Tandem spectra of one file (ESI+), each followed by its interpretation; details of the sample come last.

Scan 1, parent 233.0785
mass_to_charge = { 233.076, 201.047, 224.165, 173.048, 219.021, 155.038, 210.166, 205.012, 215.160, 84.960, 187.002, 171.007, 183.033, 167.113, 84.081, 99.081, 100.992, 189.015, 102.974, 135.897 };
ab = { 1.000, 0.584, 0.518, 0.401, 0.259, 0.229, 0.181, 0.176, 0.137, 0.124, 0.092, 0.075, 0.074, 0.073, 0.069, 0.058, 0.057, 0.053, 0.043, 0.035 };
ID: By mass alone: 99.081 C6H11O+, 84.081 C5H10N+. The spectrum may be mixed. RT = 549 s Collision energy 32.

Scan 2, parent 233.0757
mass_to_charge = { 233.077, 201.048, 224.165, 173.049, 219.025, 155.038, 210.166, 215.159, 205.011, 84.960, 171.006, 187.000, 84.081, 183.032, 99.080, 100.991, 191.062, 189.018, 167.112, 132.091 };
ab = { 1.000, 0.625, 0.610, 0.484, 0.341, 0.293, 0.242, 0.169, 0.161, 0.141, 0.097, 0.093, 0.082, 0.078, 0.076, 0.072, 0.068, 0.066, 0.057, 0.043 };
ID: Unassigned. The spectrum may be mixed. RT = 549 s Collision energy 32.

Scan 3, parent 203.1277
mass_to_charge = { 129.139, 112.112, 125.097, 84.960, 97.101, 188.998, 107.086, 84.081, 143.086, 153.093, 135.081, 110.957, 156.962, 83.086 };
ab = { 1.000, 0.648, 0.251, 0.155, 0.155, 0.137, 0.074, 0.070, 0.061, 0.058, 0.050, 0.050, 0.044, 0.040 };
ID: The ion is C10H19O4+. A better scan would help confirm this. Much of the strong signal is not assigned to this ion. The spectrum may be mixed. RT = 549 s Collision energy 32.

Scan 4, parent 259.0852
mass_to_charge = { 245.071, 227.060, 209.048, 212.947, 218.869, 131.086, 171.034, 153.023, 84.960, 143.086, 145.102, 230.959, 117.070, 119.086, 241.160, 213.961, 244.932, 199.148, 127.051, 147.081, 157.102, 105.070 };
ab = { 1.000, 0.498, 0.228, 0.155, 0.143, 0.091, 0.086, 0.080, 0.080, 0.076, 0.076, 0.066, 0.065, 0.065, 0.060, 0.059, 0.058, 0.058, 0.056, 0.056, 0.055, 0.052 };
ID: Reads as metal adduct ion. A better scan would help confirm this. RT = 549 s Collision energy 32.

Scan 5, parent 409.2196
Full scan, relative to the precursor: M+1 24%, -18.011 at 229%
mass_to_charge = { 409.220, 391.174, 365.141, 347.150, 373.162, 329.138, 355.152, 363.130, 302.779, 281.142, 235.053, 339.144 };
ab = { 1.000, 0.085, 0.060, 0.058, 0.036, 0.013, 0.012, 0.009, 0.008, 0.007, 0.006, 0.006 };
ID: Best ion formula, uncertain: C20H34NaO7+. Another ion of the same compound would help confirm this. RT = 550 s Collision energy 32.

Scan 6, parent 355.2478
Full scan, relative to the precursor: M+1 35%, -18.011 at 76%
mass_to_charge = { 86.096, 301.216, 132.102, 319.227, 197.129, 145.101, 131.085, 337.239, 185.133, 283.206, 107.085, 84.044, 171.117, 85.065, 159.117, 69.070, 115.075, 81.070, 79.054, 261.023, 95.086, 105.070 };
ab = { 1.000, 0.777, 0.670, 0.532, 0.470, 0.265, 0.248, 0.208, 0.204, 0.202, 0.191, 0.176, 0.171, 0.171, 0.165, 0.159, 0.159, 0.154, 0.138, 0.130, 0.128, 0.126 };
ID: Losses from the precursor: 2 H2O to 319.227, 3 H2O to 301.216. By mass alone: 171.117 C13H15+, 145.101 C11H13+, 132.102 C6H14NO2+, 115.075 C6H11O2+, 107.085 C8H11+, 105.070 C8H9+, 95.086 C7H11+, 86.096 C5H12N+, 85.065 C5H9O+, 84.044 C4H6NO+, 81.070 C6H9+, 79.054 C6H7+, 69.070 C5H9+. Possible markers: 86.096 (leucine or isoleucine immonium), 84.044 (glutamate or glutamine fragment). RT = 550 s Collision energy 32.

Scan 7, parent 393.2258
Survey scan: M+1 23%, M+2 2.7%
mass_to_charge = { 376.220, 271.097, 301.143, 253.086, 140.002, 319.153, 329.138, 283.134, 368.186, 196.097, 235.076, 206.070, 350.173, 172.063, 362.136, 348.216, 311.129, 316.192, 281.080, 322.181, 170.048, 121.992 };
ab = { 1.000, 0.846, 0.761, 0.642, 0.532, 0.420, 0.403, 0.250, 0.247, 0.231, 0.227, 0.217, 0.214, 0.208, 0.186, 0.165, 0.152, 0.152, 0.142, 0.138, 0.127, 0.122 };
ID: The ion is C20H34NaO6+. A better scan would help confirm this. Much of the strong signal is not assigned to this ion. RT = 550 s Collision energy 32.

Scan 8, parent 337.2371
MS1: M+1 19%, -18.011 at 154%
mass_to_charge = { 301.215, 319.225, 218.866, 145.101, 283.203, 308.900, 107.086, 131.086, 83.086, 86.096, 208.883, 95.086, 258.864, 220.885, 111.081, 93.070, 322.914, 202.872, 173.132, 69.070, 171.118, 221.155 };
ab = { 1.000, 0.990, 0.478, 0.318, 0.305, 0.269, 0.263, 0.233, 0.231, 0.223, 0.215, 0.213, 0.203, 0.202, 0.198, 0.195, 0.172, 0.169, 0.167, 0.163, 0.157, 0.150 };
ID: Losses from the precursor: 2 H2O to 301.215. By mass alone: 173.132 C13H17+, 145.101 C11H13+, 131.086 C10H11+, 111.081 C7H11O+, 107.086 C8H11+, 95.086 C7H11+, 93.070 C7H9+, 86.096 C5H12N+, 83.086 C6H11+, 69.070 C5H9+. Possible markers: 86.096 (leucine or isoleucine immonium). RT = 551 s Collision energy 32.

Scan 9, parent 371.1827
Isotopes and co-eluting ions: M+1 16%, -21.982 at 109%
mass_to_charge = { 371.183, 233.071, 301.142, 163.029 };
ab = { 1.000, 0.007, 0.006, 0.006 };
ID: Best ion formula, uncertain: C20H28NaO5+. Another ion of the same compound would help confirm this. RT = 553 s Collision energy 32.

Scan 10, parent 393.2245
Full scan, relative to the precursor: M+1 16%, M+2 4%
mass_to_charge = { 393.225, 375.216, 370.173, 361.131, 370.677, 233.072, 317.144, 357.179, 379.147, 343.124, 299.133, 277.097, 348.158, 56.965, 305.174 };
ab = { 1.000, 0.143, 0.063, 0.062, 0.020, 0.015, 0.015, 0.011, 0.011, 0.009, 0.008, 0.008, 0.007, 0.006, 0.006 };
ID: Best ion formula, uncertain: C20H34NaO6+. RT = 553 s Collision energy 32.

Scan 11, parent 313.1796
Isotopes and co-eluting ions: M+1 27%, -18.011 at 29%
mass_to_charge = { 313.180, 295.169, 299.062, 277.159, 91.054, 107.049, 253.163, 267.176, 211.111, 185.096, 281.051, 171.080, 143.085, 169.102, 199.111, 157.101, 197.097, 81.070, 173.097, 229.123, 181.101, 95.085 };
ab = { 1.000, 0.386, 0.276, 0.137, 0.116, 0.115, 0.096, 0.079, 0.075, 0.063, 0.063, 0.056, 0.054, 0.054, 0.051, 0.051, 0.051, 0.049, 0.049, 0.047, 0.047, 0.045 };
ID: Losses from the precursor: H2O to 295.169, 2 H2O to 277.159. By mass alone: 169.102 C13H13+, 157.101 C12H13+, 107.049 C7H7O+, 95.085 C7H11+, 91.054 C7H7+, 81.070 C6H9+. Possible markers: 91.054 (benzyl or tropylium). RT = 553 s Collision energy 32.

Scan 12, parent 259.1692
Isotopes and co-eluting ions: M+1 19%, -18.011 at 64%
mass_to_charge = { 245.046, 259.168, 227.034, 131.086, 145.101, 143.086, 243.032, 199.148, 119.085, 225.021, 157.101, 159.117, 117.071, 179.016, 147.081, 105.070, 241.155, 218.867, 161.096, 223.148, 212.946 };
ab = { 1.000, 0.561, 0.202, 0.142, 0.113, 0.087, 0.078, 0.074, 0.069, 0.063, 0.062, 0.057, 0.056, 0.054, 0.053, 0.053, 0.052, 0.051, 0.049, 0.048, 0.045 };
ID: Best ion formula, uncertain: C17H23O2+. Much of the strong signal is not assigned to this ion. RT = 553 s Collision energy 32.

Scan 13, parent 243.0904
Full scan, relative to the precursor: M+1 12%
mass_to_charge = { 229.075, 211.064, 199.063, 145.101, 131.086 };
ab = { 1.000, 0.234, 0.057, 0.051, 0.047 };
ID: Reads as metal adduct ion. A better scan would help confirm this. RT = 553 s Collision energy 32.

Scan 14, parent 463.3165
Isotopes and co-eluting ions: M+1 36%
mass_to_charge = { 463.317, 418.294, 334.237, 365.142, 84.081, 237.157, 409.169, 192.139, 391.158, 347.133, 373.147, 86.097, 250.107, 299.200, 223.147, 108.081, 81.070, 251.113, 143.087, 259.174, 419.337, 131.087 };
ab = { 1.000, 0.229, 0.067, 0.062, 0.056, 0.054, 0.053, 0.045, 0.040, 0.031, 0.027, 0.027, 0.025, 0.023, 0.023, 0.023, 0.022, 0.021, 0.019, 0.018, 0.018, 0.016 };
label = ["precursor", "C25H40NO4+ (loss of CH3NO)", "C20H32NO3+", "", "C5H10N+", "", "", "C12H18NO+", "", "", "", "C5H12N+", "C13H16NO4+", "C20H27O2+", "", "C7H10N+", "C6H9+", "", "", "", "", ""]
ID: Best ion formula, uncertain: C26H43N2O5+. RT = 554 s Collision energy 32.

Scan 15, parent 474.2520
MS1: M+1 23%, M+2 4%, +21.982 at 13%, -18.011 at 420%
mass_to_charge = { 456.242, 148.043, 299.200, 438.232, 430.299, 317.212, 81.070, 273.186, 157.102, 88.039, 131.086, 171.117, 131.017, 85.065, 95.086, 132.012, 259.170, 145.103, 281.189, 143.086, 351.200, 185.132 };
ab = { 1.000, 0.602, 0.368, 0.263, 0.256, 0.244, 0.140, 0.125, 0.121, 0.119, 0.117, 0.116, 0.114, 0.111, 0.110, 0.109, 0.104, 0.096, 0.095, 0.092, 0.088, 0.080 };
label = ["C23H38NO6S+ (loss of H2O)", "C5H10NO2S+", "", "C23H36NO5S+ (loss of 2 H2O)", "", "C20H29O3+", "C6H9+", "C18H25O2+", "C12H13+", "C3H6NO2+", "C10H11+", "C13H15+", "C5H7O2S+", "C5H9O+", "C7H11+", "C4H6NO2S+", "C17H23O2+", "", "C20H25O+", "C11H11+", "C20H31O3S+", "C14H17+"]
ID: Ion C23H40NO7S+, likely [M+H]+ of C23H39NO7S; structure open. RT = 554 s Collision energy 32.

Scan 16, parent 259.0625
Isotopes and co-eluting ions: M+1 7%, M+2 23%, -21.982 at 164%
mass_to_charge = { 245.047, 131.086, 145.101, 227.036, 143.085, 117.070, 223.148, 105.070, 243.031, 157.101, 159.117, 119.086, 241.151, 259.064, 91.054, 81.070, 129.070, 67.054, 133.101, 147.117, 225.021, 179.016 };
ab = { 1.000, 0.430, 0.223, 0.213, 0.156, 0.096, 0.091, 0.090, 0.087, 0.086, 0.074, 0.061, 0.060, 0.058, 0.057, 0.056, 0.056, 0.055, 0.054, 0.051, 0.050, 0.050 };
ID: Losses from the precursor: CH4O to 227.036. By mass alone: 143.085 C11H11+, 133.101 C10H13+, 131.086 C10H11+, 129.070 C10H9+, 119.086 C9H11+, 117.070 C9H9+, 105.070 C8H9+, 91.054 C7H7+, 81.070 C6H9+, 67.054 C5H7+. RT = 554 s Collision energy 32.

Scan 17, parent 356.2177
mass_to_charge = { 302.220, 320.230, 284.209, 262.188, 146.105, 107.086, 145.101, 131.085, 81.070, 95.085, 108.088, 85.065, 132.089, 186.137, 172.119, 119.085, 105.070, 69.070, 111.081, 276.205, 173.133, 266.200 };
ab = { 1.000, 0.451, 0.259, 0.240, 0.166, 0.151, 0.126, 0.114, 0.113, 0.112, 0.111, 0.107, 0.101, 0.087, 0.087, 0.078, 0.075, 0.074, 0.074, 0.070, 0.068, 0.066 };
label = ["", "", "", "", "", "C8H11+", "C11H13+", "C10H11+", "C6H9+", "C7H11+", "", "C5H9O+", "", "", "", "C9H11+", "C8H9+", "C5H9+", "C7H11O+", "", "C13H17+", ""]
ID: The ion is C17H30N3O5+. A better scan would help confirm this. The spectrum may be mixed. RT = 555 s Collision energy 32.

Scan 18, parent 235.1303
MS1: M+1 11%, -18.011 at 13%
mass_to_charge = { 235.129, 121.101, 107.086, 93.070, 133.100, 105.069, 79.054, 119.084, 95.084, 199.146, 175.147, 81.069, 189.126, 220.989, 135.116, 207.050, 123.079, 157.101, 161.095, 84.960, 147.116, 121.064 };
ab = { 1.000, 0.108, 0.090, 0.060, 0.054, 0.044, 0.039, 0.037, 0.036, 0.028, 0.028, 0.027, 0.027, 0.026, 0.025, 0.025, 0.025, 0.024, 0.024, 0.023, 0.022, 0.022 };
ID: Losses from the precursor: CH2O2 to 189.126. By mass alone: 121.101 C9H13+, 107.086 C8H11+, 93.070 C7H9+, 81.069 C6H9+. RT = 556 s Collision energy 32.

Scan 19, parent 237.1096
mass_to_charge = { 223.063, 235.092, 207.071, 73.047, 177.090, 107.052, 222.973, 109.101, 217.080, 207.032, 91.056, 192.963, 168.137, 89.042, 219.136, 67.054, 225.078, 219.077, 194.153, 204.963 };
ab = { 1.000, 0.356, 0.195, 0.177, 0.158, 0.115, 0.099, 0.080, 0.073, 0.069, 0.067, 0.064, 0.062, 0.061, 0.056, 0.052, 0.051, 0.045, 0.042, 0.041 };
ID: Reads as siloxane background ion. The spectrum may be mixed. RT = 557 s Collision energy 32.

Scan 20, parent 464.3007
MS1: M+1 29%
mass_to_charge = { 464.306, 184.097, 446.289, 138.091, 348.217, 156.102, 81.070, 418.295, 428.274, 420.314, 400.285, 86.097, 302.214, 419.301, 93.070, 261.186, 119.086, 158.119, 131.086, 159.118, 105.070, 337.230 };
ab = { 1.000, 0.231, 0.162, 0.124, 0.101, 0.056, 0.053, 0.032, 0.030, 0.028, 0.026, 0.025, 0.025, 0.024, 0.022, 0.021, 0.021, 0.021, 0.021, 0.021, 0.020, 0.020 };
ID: Losses from the precursor: H2O to 446.289, CH2O2 to 418.295, CH2O2 + H2O to 400.285. By mass alone: 156.102 C8H14NO2+, 138.091 C8H12NO+, 105.070 C8H9+, 93.070 C7H9+, 86.097 C5H12N+, 81.070 C6H9+. RT = 558 s Collision energy 32.

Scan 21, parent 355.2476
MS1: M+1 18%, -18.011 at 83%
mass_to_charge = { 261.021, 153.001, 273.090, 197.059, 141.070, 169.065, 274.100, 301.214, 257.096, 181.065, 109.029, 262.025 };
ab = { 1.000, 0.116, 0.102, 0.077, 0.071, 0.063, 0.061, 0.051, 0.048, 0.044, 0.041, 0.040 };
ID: The ion is C20H35O5+. A better scan would help confirm this. Much of the strong signal is not assigned to this ion. RT = 558 s Collision energy 32.

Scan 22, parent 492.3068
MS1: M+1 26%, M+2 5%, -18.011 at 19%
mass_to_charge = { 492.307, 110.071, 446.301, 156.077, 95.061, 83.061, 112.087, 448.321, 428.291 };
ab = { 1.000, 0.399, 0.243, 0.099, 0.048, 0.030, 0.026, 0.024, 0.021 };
label = ["precursor", "C5H8N3+", "C25H40N3O4+ (loss of CH2O2)", "C6H10N3O2+", "C5H7N2+", "C4H7N2+", "C5H10N3+", "", "C25H38N3O3+ (loss of CH2O2 + H2O)"]
ID: Ion C26H42N3O6+, likely [M+H]+ of C26H41N3O6; structure open. Likely class: Carboxylic acids and derivatives. RT = 558 s Collision energy 32.
Candidates for C26H41N3O6 [M+H]+, with the chance of each: CCCCCC(O)C=CC1C(O)CC(=O)C1CCCCCCC(=O)NC(Cc1cnc[nH]1)C(=O)O (in silico) (0.13) | CCCCCC(O)C=CC1C2CC(OO2)C1CCCCCCC(=O)NC(Cc1cnc[nH]1)C(=O)O (in silico) (0.03) | something else (0.84)

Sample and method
Instrument: Thermo Q Exactive HF-X Orbitrap
Study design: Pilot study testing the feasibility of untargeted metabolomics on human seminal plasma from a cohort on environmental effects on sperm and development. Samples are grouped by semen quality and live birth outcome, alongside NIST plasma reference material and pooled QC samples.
Run type: pooled QC
Run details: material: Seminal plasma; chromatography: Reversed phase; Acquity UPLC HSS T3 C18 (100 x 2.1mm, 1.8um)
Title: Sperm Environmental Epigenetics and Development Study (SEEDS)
